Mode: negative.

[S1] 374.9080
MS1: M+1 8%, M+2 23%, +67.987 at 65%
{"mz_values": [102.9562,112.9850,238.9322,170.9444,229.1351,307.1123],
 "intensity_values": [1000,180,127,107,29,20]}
Probably not a sample metabolite as such: salt cluster ion, C5H5O10ClNa5-. Retention 0.9 min. Energy setting: 25.

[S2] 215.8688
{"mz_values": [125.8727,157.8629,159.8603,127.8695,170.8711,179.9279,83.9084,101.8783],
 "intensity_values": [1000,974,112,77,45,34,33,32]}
Likely inorganic or metal-containing ion. Retention 0.8 min. Energy setting: 25.

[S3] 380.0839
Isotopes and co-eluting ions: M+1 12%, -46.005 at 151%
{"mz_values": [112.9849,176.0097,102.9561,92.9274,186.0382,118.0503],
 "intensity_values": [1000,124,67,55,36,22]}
The ion is C12H15N5NaO8-. Another ion of the same compound would help confirm this. Retention 0.9 min. Energy setting: 25.

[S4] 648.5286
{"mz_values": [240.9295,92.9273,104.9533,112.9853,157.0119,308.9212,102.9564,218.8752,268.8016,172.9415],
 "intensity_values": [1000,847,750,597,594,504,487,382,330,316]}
Likely inorganic or metal-containing ion. Retention 0.8 min. Energy setting: 25.

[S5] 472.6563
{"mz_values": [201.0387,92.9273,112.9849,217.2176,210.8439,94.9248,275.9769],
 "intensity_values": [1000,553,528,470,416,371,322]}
Likely inorganic or metal-containing ion. Retention 0.9 min. Energy setting: 25.

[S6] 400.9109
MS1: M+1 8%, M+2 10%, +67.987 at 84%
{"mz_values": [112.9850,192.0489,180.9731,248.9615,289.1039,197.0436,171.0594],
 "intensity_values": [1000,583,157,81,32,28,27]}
Probably not a sample metabolite as such: salt cluster ion, C6O6F9NaK-. Retention 0.9 min. Energy setting: 25.

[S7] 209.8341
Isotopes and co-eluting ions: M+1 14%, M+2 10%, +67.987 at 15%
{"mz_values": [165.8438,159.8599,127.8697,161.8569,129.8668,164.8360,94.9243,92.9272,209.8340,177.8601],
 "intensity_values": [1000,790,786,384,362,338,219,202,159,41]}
Likely inorganic or metal-containing ion. Retention 0.8 min. Energy setting: 25.

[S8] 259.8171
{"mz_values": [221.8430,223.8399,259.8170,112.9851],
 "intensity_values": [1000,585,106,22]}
Likely inorganic or metal-containing ion. Retention 0.8 min. Energy setting: 25.

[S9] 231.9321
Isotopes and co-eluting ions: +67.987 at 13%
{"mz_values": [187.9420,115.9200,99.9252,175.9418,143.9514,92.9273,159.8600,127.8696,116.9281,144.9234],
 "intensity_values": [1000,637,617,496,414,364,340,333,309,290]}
Likely inorganic or metal-containing ion. Retention 0.8 min. Energy setting: 25.

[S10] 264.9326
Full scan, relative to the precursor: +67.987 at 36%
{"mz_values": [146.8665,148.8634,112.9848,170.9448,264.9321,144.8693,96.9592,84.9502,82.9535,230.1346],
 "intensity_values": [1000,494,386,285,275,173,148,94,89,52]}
Likely inorganic or metal-containing ion. Retention 0.8 min. Energy setting: 25.

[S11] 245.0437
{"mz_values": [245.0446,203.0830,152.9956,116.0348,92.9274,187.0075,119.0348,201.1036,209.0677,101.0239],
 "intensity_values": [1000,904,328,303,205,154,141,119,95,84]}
The ion is C6H14O8P-. A better scan would help confirm this. Retention 0.8 min. Energy setting: 25.

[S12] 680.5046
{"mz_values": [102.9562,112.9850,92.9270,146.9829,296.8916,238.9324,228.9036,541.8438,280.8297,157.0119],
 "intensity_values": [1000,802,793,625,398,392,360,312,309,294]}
Likely inorganic or metal-containing ion. Retention 0.8 min. Energy setting: 25.

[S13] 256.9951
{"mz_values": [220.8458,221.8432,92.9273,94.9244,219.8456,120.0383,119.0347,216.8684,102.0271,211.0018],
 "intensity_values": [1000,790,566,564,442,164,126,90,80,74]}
Likely inorganic or metal-containing ion. The spectrum may be mixed. Retention 0.8 min. Energy setting: 25.

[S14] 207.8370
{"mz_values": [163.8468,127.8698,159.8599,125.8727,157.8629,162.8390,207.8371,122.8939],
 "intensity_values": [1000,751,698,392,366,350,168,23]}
Likely inorganic or metal-containing ion. Retention 0.8 min. Energy setting: 25.

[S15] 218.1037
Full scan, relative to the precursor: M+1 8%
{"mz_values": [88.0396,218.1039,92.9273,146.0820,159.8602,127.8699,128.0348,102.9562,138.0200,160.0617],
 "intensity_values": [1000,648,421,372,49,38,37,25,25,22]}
Likely pantothenic acid, CC(C)(CO)C(O)C(=O)NCCC(=O)O (C9H17NO5, [M-H]-). Retention 0.8 min. Energy setting: 25.

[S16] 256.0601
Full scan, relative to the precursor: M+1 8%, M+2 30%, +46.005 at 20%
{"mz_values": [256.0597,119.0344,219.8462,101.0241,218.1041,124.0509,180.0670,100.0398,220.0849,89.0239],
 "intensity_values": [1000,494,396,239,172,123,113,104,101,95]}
The ion is C8H15ClNO6-. A better scan would help confirm this. Retention 0.8 min. Energy setting: 25.

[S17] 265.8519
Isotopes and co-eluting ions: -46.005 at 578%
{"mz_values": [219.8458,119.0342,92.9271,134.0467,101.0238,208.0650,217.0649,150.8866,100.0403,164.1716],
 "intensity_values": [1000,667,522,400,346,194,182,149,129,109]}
Likely inorganic or metal-containing ion. A better scan would help confirm this. Retention 0.8 min. Energy setting: 25.

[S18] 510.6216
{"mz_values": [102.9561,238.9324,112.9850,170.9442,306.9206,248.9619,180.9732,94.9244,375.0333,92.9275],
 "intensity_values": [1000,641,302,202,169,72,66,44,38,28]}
Likely inorganic or metal-containing ion. Retention 0.9 min. Energy setting: 25.

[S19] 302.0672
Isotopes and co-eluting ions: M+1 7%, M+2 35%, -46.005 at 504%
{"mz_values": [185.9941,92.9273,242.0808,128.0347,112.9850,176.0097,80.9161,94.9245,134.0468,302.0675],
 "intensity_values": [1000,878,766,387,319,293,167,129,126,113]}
Tentative composition C9H17ClNO8-. Another ion of the same compound would help confirm this. Retention 0.8 min. Energy setting: 25.

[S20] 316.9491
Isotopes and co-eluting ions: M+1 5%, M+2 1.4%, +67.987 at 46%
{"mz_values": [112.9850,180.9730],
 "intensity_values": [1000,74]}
Probably not a sample metabolite as such: salt cluster ion, C5HO6F6Na2-. Retention 0.9 min. Energy setting: 25.

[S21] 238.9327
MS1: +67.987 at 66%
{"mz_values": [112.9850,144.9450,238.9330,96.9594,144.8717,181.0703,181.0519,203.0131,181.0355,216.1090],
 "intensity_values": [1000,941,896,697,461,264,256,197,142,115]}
Likely inorganic or metal-containing ion. Retention 0.8 min. Energy setting: 25.

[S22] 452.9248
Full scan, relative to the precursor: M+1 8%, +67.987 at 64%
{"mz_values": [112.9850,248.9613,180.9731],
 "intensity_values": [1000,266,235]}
Likely inorganic or metal-containing ion. Retention 0.9 min. Energy setting: 25.

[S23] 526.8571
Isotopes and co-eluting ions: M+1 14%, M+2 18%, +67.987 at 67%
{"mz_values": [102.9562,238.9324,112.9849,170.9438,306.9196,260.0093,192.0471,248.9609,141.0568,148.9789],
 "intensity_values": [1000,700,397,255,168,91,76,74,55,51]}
Likely inorganic or metal-containing ion. Retention 0.9 min. Energy setting: 25.

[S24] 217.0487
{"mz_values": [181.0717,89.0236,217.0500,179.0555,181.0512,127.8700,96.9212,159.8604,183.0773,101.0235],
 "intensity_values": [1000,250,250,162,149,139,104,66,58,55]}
[M+Cl]- of C6H14O6; a weak lead is Mannitol, OCC(O)C(O)C(O)C(O)CO or something close to it. The spectrum may be mixed. Retention 0.8 min. Energy setting: 25.
Peak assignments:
  217.0500 precursor
  181.0717 C6H13O6- (loss of HCl)
Structure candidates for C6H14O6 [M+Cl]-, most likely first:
  Mannitol, OCC(O)C(O)C(O)C(O)CO, p=0.32
  3-(hydroxymethyl)pentane-1,2,3,4,5-pentol, OCC(O)C(O)(CO)C(O)CO, p=0.04
  none of these, p=0.64

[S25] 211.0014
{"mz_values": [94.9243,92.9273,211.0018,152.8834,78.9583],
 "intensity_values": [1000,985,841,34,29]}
Likely inorganic or metal-containing ion. The spectrum may be mixed. Retention 0.8 min. Energy setting: 25.

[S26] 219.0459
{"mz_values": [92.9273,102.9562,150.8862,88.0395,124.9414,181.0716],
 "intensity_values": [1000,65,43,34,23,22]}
Tentative composition C6H14ClO6-. What was isolated is the M+2 isotope of that ion. The spectrum may be mixed. Retention 0.8 min. Energy setting: 25.

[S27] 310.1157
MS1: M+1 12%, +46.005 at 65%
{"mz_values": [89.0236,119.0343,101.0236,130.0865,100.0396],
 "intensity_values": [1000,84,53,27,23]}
Tentative composition C11H20NO9-. Retention 0.9 min. Energy setting: 25.

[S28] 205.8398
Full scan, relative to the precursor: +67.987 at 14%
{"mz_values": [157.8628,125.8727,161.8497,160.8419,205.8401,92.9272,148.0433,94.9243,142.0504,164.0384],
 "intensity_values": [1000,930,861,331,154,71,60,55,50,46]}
Likely inorganic or metal-containing ion. Retention 0.8 min. Energy setting: 25.

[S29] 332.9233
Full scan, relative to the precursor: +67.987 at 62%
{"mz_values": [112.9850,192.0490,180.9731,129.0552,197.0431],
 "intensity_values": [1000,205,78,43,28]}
Likely inorganic or metal-containing ion. Retention 0.9 min. Energy setting: 25.

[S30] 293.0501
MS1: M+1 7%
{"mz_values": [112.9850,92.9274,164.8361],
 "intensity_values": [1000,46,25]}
Likely inorganic or metal-containing ion. Retention 0.8 min. Energy setting: 25.

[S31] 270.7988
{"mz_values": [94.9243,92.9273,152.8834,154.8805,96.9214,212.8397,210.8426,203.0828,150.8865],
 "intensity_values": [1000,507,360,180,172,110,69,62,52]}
Likely inorganic or metal-containing ion. Retention 0.8 min. Energy setting: 25.

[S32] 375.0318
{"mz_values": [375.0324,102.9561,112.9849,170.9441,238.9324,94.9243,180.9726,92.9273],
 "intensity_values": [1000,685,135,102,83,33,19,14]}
Likely inorganic or metal-containing ion. The spectrum may be mixed. Retention 0.8 min. Energy setting: 25.

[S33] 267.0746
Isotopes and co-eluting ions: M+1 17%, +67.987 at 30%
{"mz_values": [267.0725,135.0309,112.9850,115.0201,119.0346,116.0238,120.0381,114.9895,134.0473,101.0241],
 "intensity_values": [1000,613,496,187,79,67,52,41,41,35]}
Losses from the precursor: C5H8O4 to 135.0309. Formula: undetermined. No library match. Retention 0.9 min. Energy setting: 25.

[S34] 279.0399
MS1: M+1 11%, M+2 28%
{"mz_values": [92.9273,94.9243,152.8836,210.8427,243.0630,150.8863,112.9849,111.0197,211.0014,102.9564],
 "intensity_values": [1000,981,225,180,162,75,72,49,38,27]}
Likely inorganic or metal-containing ion. Retention 0.8 min. Energy setting: 25.

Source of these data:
Organism: Homo sapiens
Acquired on: ABI Sciex 6600 TripleTOF
Genotype: wild type
Strain: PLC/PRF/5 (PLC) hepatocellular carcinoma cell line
Material: Cultured cells
Sample: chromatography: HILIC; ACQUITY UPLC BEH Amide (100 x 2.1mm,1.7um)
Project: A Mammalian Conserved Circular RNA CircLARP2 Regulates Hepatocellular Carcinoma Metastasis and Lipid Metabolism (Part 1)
